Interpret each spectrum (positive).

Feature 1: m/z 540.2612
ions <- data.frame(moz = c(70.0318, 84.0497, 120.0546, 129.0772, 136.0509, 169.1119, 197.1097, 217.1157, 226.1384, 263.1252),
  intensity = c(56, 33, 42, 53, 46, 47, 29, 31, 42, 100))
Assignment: No confident match or formula. Retention 196 s.

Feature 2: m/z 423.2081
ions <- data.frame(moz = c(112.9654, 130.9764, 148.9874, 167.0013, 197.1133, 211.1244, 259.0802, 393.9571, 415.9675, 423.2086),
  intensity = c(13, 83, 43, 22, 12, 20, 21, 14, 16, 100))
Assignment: No confident match or formula. Retention 264 s.

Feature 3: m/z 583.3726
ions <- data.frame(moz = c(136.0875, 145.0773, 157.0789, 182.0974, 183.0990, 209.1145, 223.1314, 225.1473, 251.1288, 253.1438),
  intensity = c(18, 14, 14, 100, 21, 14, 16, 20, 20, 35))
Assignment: No annotation. Retention 272 s.

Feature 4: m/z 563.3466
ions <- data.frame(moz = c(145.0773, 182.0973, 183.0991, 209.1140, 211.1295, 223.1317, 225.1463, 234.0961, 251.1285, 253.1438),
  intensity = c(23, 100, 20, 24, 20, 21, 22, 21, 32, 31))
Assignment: Unknown. Retention 272 s.

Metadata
Species named by the depositors: Skin microbe isolates
Mass spectrometer: impact HD
Run details: material: culture extract of skin isolate; medium: TSB; extract: SPE HLB, 100% MeOH elution; setting: human skin isolate
Title: Human Skin Microbiome Isolates
Repository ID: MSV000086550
